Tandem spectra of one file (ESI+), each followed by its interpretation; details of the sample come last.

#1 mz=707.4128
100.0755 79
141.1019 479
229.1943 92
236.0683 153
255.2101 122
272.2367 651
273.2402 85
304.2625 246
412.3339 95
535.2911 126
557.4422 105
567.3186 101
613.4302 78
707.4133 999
Fragments with one fitting formula: 141.1019 C7H13N2O+, 100.0755 C5H10NO+. Retention time: 14.6 min.

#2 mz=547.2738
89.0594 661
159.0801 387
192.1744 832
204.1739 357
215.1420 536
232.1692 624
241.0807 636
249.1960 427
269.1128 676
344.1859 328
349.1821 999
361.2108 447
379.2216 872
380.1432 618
Ion formula probably C26H43O12+. This ion alone may not settle the call. Retention time: 14.6 min.

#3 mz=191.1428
81.0696 32 C6H9+
107.0853 29 C8H11+ loss of C5H8O
121.0645 52 C8H9O+ loss of C5H10
131.0852 51 C10H11+ loss of C3H8O
133.1008 28 C10H13+ loss of C3H6O
135.0801 44 C9H11O+ loss of C4H8
145.1009 74 C11H13+ loss of C2H6O
149.0595 32
149.0957 32 C10H13O+ loss of C3H6
163.0755 21
163.1116 61 C11H15O+ loss of C2H4
173.0958 99
173.1320 29 C13H17+ loss of H2O
191.1425 999 C13H19O+ precursor
Composition C13H19O+; not identified further. Retention time: 14.6 min.

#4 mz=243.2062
57.0696 57 C4H9+
70.0285 76 C3H4NO+
114.0547 999 C5H8NO2+
156.1381 145 C9H18NO+ loss of C4H9NO
226.0809 94
243.2068 45 C13H27N2O2+ precursor
Tentatively N,N-dibutylmorpholine-4-carboxamide, CCCCN(CCCC)C(=O)N1CCOCC1 (C13H26N2O2, [M+H]+). Retention time: 14.6 min.
Ranked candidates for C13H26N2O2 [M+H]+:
- N,N-dibutylmorpholine-4-carboxamide, CCCCN(CCCC)C(=O)N1CCOCC1 (0.52)
- none of these (0.48)

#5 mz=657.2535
206.0445 43 C10H8NO4+
212.1067 93 C14H14NO+
220.0601 41 C11H10NO4+
239.1172 65 C15H15N2O+
241.1329 94 C15H17N2O+
254.1046 314 C15H14N2O2+•
255.1097 64
267.1123 999 C16H15N2O2+
268.1156 110
284.1150 241 C16H16N2O3+•
285.1222 342 C16H17N2O3+
326.0894 53
339.0970 172 C18H15N2O5+
399.1182 79 C20H19N2O7+
Ion formula probably C35H37N4O9+. Likely class: Tetrapyrroles and derivatives. Retention time: 14.7 min.

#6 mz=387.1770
123.0786 18 C6H12NaO+
139.0719 16 C6H12NaO2+
151.0738 17
157.0466 46 C5H10NaO4+
157.0831 106 C6H14NaO3+
161.0945 21
173.0941 17 C10H14NaO+
255.9518 42
271.0935 192 C14H16NaO4+
313.1968 23
314.2011 102
315.2029 23
343.1855 44
387.1780 999 C20H28NaO6+ precursor
Ion formula probably C20H28NaO6+. A better scan would help confirm this. Retention time: 14.7 min.

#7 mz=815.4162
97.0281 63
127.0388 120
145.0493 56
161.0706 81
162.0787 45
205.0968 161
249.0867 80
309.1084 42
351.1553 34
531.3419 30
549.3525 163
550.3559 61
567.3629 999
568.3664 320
Fragments with one fitting formula: 145.0493 C6H9O4+, 127.0388 C6H7O3+, 97.0281 C5H5O2+. Retention time: 14.8 min.

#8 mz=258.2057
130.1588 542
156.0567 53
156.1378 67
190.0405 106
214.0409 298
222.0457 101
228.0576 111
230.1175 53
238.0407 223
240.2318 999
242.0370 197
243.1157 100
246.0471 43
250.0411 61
Composition C14H28NO3+; not identified further. A better scan would help confirm this. Retention time: 14.9 min.

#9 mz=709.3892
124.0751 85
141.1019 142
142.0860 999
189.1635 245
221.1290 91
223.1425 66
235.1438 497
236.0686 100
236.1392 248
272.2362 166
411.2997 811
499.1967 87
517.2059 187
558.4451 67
Fragments with one fitting formula: 142.0860 C7H12NO2+, 141.1019 C7H13N2O+, 124.0751 C7H10NO+. Retention time: 14.9 min.

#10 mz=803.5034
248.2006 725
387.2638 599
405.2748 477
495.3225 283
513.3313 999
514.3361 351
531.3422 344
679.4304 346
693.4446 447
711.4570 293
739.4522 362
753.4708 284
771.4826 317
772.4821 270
No confident match or formula. Retention time: 14.9 min.

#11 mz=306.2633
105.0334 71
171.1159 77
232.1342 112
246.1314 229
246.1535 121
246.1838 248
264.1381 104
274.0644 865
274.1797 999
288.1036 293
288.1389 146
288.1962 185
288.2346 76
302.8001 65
Ion formula probably C16H36NO4+. A better scan would help confirm this. Retention time: 14.9 min.

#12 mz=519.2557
87.0438 43 C4H7O2+
103.0387 74 C4H7O3+
123.0798 33
147.0803 46 C10H11O+
157.0832 396 C6H14NaO3+
161.0959 33
175.1124 40
219.1394 30
269.0776 52 C14H14NaO4+
287.0881 191 C14H16NaO5+
403.1723 999 C20H28NaO7+
447.2909 107
519.2567 899 C26H40NaO9+ precursor
Ion formula probably C26H40NaO9+. Retention time: 14.9 min.

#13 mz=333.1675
107.0855 53 C8H11+
109.1008 33 C8H13+
133.1012 37 C10H13+
145.1007 34 C11H13+
149.0958 33 C10H13O+
159.0437 37 C10H7O2+
159.1164 33 C12H15+
161.0958 37 C11H13O+
165.0913 38 C10H13O2+
171.1167 34 C13H15+
227.1430 35 C16H19O+
273.1480 36 C17H21O3+ loss of H5NaO2
277.1034 66 C13H18NaO5+ loss of C4H8
333.1666 999 C17H26NaO5+ precursor
Ion formula probably C17H26NaO5+. This ion alone may not settle the call. Retention time: 15.0 min.

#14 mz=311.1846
153.0544 48 C8H9O3+
181.0493 39
191.1059 26
209.1167 999 C12H17O3+
237.1115 498 C13H17O4+ loss of C4H10O
237.1596 23
255.1218 33
C17H27O5+; most likely C17H26O5 as [M+H]+. No structure assigned. Retention time: 15.0 min.

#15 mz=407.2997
57.0332 999 C3H5O+
59.0488 415 C3H7O+
81.0695 245 C6H9+
97.0643 219 C6H9O+
99.0800 239 C6H11O+
115.0751 648 C6H11O2+
117.0909 107 C6H13O2+
119.0854 93 C9H11+
135.0809 89 C9H11O+
149.0959 87 C10H13O+
151.0749 82 C9H11O2+
157.1219 365 C9H17O2+
159.1171 87 C12H15+
163.1118 96 C11H15O+
Tentatively C=CCOCC(C)OCC(C)OCC(C)OCC(C)OCC(C)OCC(C)O (C21H42O7, [M+H]+). Retention time: 15.1 min.
Ranked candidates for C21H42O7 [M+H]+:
- C=CCOCC(C)OCC(C)OCC(C)OCC(C)OCC(C)OCC(C)O (0.51)
- none of these (0.49)

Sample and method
Source given for the study: environmental samples
MS platform: Q Exactive
Preparation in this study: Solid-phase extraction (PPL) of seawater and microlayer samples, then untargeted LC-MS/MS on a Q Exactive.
Setting: seaspray mesocosm
Material: dissolved organic matter
Extract: solid-phase extraction (PPL)
Project: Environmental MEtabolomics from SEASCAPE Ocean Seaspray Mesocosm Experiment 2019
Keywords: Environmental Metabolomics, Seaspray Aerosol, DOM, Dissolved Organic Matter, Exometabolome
